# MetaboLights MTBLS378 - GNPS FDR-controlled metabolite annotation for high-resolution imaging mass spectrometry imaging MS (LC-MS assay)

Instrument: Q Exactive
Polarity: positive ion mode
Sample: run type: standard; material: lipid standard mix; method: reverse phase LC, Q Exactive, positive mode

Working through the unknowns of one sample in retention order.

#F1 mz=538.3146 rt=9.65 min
60.082 4
69.046 5
86.097 14 C5H12N+
104.107 2
125.000 6
184.073 100
185.076 4
520.846 3
528.842 3
529.342 2
538.313 29 C25H49NO9P+ (precursor)
Call: A weak lead: PC 17:1;O, C25H48NO9P, [M+H]+.

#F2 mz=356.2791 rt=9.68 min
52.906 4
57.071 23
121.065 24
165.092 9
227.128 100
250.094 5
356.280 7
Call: Composition C20H38NO4+; not identified further.

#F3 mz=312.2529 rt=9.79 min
57.071 20 C4H9+ (piece *C(C)(C)C)
89.060 13
90.057 4
121.065 12 C8H9O+
183.102 100 C10H15O3+ (piece *c1ccc(OCCOCCO)cc1)
Call: Likely NP-40, CC(C)(C)CC(C)(C)c1ccc(OCCOCCO)cc1 (C18H30O3, [M+NH4]+). Likely class: Benzene and substituted derivatives.
Ranked candidates for C18H30O3 [M+NH4]+: NP-40, CC(C)(C)CC(C)(C)c1ccc(OCCOCCO)cc1 (81%); not listed (19%)

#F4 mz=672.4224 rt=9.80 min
79.875 6
86.097 9 C5H12N+
125.017 5
184.073 100
292.975 9
483.303 7
672.430 22 C35H63NO9P+ (precursor)
Call: Tentative composition C35H63NO9P+. Likely class: Glycerophospholipids.

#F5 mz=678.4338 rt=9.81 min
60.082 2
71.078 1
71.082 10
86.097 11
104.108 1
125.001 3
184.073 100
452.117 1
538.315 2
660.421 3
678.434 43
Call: Low-mass fragments fit 86.097 C5H12N+. Formula candidates: C34H65NO10P+ (67% of fragment height); C39H61NNaO7+ (67% of fragment height). If right, neutral C34H64NO10P, [M+H]+. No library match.

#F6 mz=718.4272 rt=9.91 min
60.082 3
67.055 1
86.097 14 C5H12N+
95.086 2
104.107 2
125.000 6
184.073 100
185.077 4
603.534 7
672.423 5
700.421 1
709.421 2
718.431 16 C36H65NO11P+ (precursor)
Call: Likely the lipid PC 28:4;O3 (C36H64NO11P, [M+H]+).

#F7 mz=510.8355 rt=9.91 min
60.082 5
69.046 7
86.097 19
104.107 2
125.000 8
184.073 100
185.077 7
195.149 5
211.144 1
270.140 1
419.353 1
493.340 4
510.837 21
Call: Low-mass fragments fit 86.097 C5H12N+, 69.046 C3H5N2+. No formula scored well. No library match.

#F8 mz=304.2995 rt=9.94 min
58.066 7 C3H8N+
72.010 1
72.014 5
77.897 1
91.055 18 C7H7+
166.179 1
212.237 18
304.300 100 C21H38N+ (precursor)
Call: [M]+ of C21H38N: Benzododecinium, CCCCCCCCCCCC[N+](C)(C)Cc1ccccc1, or an isomer much like it. Likely class: Benzene and substituted derivatives. This scan alone may not settle the call.
Ranked candidates for C21H38N [M]+: Benzododecinium, CCCCCCCCCCCC[N+](C)(C)Cc1ccccc1 (92%); not listed (8%)

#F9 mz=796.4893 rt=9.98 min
60.082 3
71.074 1
72.081 1
86.097 15 C5H12N+
104.107 3
125.000 6
184.073 100
185.077 3
277.154 2
613.422 3
796.486 22 C44H72NNaO8P+ (precursor)
Call: Tentative composition C44H72NNaO8P+. Likely class: Glycerophospholipids.

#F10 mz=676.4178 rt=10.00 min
60.082 3
86.097 12 C5H12N+
104.107 2
125.000 5
184.073 100
676.418 43 C34H63NO10P+ (precursor)
Call: Likely the lipid PC 26:3;O2 (C34H62NO10P, [M+H]+).

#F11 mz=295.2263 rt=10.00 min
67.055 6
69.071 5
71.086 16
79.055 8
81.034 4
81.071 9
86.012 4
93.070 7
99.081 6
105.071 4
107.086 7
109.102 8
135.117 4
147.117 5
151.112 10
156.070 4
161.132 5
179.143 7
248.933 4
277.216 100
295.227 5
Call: Composition C18H31O3+; not identified further.

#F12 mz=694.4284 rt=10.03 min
60.082 2
86.097 11 C5H12N+
104.107 2
125.000 4
184.073 100
222.089 1
538.313 2
694.429 34 C34H65NO11P+ (precursor)
Call: Tentative composition C34H65NO11P+. Another ion of the same compound would help confirm this.

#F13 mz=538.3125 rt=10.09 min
60.082 3
69.045 4
86.097 12 C5H12N+
104.107 2
125.000 6
184.073 100
185.077 4
528.841 3
538.313 39 C25H49NO9P+ (precursor)
Call: A weak lead: PC 17:1;O, C25H48NO9P, [M+H]+.

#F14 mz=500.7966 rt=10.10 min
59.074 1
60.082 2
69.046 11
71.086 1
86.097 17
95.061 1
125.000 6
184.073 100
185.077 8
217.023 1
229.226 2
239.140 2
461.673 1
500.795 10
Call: Low-mass fragments fit 86.097 C5H12N+, 69.046 C3H5N2+. No formula scored well. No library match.

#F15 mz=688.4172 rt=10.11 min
60.082 3
86.097 13 C5H12N+
104.107 3
125.000 5
184.073 100
185.077 2
688.419 37 C35H63NO10P+ (precursor)
Call: C35H63NO10P+; most likely C35H62NO10P as [M+H]+. No structure assigned.
